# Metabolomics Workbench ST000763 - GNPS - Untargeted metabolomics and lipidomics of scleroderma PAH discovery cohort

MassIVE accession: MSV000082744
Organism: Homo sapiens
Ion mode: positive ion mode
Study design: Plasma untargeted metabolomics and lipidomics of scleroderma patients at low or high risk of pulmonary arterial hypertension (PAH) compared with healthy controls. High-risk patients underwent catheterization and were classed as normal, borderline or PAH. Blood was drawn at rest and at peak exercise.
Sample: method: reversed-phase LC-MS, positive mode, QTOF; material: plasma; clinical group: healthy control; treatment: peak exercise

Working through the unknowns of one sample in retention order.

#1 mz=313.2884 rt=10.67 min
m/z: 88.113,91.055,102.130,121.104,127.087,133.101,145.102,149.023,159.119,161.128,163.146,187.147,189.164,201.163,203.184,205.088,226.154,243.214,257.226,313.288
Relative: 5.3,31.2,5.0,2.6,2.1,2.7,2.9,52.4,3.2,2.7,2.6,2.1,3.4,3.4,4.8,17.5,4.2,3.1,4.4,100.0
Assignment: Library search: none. No confident formula. Fragments with one fitting formula: 145.102 C11H13+, 133.101 C10H13+, 91.055 C7H7+, 88.113 C5H14N+.

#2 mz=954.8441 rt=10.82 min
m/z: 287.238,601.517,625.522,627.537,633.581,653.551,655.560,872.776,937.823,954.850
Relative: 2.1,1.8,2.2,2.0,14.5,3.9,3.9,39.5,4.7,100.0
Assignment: Ion formula probably C61H112NO6+. Likely class: Glycerolipids.
Peak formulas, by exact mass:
- 287.238 C20H31O+
- 601.517 C39H69O4+
- 625.522 C41H69O4+
- 627.537 C41H71O4+
- 633.581 C41H77O4+
- 653.551 C43H73O4+
- 872.776 C55H102NO6+ loss of C6H10
- 937.823 C61H109O6+ loss of NH3
- 954.850 precursor

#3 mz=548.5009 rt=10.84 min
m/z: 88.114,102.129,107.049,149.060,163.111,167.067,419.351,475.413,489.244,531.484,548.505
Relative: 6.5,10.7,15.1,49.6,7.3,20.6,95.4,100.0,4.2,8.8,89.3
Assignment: Likely Irganox 1076, CCCCCCCCCCCCCCCCCCOC(=O)CCc1cc(C(C)(C)C)c(O)c(C(C)(C)C)c1 or a close isomer (C35H62O3, [M+NH4]+).
Peak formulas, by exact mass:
- 107.049 C7H7O+
- 149.060 C9H9O2+
- 163.111 C11H15O+
- 419.351 C27H47O3+ loss of C8H19N
- 475.413 C31H55O3+ loss of C4H11N
- 548.505 precursor
Structure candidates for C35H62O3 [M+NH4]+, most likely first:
- Irganox 1076, CCCCCCCCCCCCCCCCCCOC(=O)CCc1cc(C(C)(C)C)c(O)c(C(C)(C)C)c1: 0.43
- octadecyl 3-(2,3-ditert-butyl-4-hydroxyphenyl)propanoate, CCCCCCCCCCCCCCCCCCOC(=O)CCc1ccc(O)c(C(C)(C)C)c1C(C)(C)C: 0.03
- none of these: 0.54

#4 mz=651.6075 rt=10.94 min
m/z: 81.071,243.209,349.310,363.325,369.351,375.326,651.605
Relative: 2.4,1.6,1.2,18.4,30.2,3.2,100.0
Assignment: Tentatively the lipid CE 18:1 (C45H78O2, [M+H]+).
Peak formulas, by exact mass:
- 81.071 C6H9+
- 243.209 C18H27+
- 349.310 C23H41O2+
- 363.325 C24H43O2+
- 369.351 C27H45+
- 375.326 C25H43O2+
- 651.605 precursor

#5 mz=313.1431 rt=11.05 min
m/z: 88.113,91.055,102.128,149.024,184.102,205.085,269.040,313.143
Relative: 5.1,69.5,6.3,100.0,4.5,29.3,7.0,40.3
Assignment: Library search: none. No confident formula. Fragments with one fitting formula: 102.128 C6H16N+, 91.055 C7H7+, 88.113 C5H14N+.

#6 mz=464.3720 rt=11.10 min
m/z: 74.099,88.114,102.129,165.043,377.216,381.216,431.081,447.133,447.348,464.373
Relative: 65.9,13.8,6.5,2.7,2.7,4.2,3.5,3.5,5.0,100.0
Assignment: Ion formula probably C28H50NO4+. A better scan would help confirm this.

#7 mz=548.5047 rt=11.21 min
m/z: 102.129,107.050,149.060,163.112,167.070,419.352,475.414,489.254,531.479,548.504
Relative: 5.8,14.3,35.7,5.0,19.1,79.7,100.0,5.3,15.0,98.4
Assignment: Likely Irganox 1076, CCCCCCCCCCCCCCCCCCOC(=O)CCc1cc(C(C)(C)C)c(O)c(C(C)(C)C)c1 or a close isomer (C35H62O3, [M+NH4]+).
Peak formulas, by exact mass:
- 107.050 C7H7O+
- 149.060 C9H9O2+
- 163.112 C11H15O+
- 167.070 C9H11O3+
- 419.352 C27H47O3+ loss of C8H19N
- 475.414 C31H55O3+ loss of C4H11N
- 531.479 C35H63O3+ loss of NH3
- 548.504 precursor
Structure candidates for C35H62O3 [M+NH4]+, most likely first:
- Irganox 1076, CCCCCCCCCCCCCCCCCCOC(=O)CCc1cc(C(C)(C)C)c(O)c(C(C)(C)C)c1: 0.41
- none of these: 0.59

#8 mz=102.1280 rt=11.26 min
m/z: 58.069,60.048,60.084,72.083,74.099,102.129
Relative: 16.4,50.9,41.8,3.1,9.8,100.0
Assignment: Ion formula probably C6H16N+. Much of the strong signal is not assigned to this ion.

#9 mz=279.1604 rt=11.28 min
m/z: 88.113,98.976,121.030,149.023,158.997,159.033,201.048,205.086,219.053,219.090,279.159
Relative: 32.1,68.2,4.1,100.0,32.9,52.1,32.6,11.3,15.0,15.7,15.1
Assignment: Probably not a sample metabolite as such: calcium adduct ion, CaC10H27N2O4+.

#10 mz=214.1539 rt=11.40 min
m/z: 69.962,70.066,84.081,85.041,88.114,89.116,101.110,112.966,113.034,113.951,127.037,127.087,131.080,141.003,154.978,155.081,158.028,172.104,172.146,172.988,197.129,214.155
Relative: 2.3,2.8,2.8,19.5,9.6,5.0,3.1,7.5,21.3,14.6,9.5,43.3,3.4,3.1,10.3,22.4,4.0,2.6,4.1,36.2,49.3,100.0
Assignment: C10H20N3O2+; most likely C10H19N3O2 as [M+H]+. No structure assigned.
Peak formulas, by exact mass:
- 70.066 C4H8N+ loss of C6H12N2O2
- 84.081 C5H10N+ loss of C5H10N2O2
- 85.041 C3H5N2O+ loss of C7H15NO
- 88.114 C5H14N+ loss of C5H6N2O2
- 113.034 C4H5N2O2+ loss of C6H15N
- 127.087 C6H11N2O+ loss of C4H9NO
- 155.081 C7H11N2O2+ loss of C3H9N
- 172.146 C8H18N3O+ loss of C2H2O
- 197.129 C10H17N2O2+ loss of NH3
- 214.155 precursor

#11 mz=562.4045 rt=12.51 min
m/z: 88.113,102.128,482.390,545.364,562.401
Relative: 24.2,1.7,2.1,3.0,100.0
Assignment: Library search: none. Ranked ion formulas (unconfirmed): C40H52NO+, score 0.26. Fragments with one fitting formula: 102.128 C6H16N+, 88.113 C5H14N+.

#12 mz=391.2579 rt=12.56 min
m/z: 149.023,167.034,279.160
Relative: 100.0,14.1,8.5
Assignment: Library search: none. Ranked ion formulas (unconfirmed): C22H35N2O4+, score 0.42.

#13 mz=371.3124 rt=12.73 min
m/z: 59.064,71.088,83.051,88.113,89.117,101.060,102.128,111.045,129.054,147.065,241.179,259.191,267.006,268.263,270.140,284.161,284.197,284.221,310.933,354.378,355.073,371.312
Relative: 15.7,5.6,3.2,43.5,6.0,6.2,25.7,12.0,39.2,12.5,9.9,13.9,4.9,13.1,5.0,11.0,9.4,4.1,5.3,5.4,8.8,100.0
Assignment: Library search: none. No confident formula. Fragments with one fitting formula: 111.045 C6H7O2+, 102.128 C6H16N+, 88.113 C5H14N+, 83.051 C5H7O+.

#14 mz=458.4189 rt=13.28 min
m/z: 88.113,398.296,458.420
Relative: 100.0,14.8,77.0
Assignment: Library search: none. Ranked ion formulas (unconfirmed): C27H56NO4+, score 0.62. Fragments with one fitting formula: 88.113 C5H14N+.

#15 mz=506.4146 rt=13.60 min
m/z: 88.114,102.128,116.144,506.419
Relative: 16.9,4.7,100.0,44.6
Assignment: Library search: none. No confident formula. Fragments with one fitting formula: 116.144 C7H18N+, 88.114 C5H14N+.

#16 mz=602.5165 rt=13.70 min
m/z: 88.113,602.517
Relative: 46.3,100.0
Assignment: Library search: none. Ranked ion formulas (unconfirmed): C38H68NO4+, score 0.10. Fragments with one fitting formula: 88.113 C5H14N+.

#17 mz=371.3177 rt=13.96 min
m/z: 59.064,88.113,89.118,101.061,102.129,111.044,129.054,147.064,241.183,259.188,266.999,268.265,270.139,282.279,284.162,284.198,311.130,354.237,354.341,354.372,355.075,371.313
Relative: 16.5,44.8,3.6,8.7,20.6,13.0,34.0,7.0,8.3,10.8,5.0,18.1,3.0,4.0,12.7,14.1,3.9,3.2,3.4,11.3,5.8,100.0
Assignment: Composition C22H43O4+; not identified further. A better scan would help confirm this.

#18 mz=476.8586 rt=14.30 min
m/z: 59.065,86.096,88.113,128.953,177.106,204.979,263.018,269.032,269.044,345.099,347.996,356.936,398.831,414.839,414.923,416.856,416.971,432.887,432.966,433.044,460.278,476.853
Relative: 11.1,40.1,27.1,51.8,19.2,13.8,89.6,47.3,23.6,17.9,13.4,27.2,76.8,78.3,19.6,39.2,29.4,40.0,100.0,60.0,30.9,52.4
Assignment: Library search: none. No confident formula. Fragments with one fitting formula: 88.113 C5H14N+, 86.096 C5H12N+.

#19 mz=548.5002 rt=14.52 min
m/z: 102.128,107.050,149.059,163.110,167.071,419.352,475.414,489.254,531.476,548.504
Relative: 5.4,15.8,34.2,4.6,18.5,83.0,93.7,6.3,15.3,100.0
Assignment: Likely Irganox 1076, CCCCCCCCCCCCCCCCCCOC(=O)CCc1cc(C(C)(C)C)c(O)c(C(C)(C)C)c1 or a close isomer (C35H62O3, [M+NH4]+).
Peak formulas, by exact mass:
- 107.050 C7H7O+
- 149.059 C9H9O2+
- 167.071 C9H11O3+
- 419.352 C27H47O3+ loss of C8H19N
- 475.414 C31H55O3+ loss of C4H11N
- 531.476 C35H63O3+ loss of NH3
- 548.504 precursor
Structure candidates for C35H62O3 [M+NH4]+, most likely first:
- Irganox 1076, CCCCCCCCCCCCCCCCCCOC(=O)CCc1cc(C(C)(C)C)c(O)c(C(C)(C)C)c1: 0.43
- octadecyl 3-(2,3-ditert-butyl-4-hydroxyphenyl)propanoate, CCCCCCCCCCCCCCCCCCOC(=O)CCc1ccc(O)c(C(C)(C)C)c1C(C)(C)C: 0.03
- none of these: 0.54

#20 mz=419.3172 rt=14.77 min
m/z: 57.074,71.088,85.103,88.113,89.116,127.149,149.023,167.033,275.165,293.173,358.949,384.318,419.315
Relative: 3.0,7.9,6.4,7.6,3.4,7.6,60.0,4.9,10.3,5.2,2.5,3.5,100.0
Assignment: Likely Diisononyl phthalate, CC(C)CCCCCCOC(=O)c1ccccc1C(=O)OCCCCCCC(C)C or a close isomer (C26H42O4, [M+H]+).
Peak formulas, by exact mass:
- 127.149 C9H19+
- 149.023 C8H5O3+
- 167.033 C8H7O4+
- 275.165 C17H23O3+ loss of C9H20O
- 293.173 C17H25O4+ loss of C9H18
- 419.315 precursor
Structure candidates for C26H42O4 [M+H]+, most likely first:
- Diisononyl phthalate, CC(C)CCCCCCOC(=O)c1ccccc1C(=O)OCCCCCCC(C)C: 0.74
- Bis(3,5,5-trimethylhexyl) phthalate, CC(CCOC(=O)c1ccccc1C(=O)OCCC(C)CC(C)(C)C)CC(C)(C)C: 0.08
- none of these: 0.18

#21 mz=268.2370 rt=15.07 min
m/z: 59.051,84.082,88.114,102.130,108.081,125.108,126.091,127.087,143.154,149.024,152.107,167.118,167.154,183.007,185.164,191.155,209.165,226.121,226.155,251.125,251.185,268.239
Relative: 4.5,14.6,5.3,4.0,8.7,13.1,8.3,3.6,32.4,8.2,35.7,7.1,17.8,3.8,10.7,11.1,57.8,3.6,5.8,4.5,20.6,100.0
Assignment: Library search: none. Ranked ion formulas (unconfirmed): C15H30N3O+, score 0.36. Neutral losses: C3H9N to 209.165. Fragments with one fitting formula: 143.154 C8H19N2+, 125.108 C7H13N2+, 88.114 C5H14N+.

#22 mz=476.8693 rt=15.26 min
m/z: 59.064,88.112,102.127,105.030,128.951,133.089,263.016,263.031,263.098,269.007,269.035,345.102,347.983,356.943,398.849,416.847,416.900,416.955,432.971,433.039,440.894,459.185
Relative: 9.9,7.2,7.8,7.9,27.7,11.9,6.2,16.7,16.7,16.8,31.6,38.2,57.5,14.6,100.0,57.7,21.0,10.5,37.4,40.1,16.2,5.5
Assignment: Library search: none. No confident formula. Neutral losses: HCl to 440.894, C2H4O2 to 416.847. Fragments with one fitting formula: 102.127 C6H16N+, 88.112 C5H14N+.
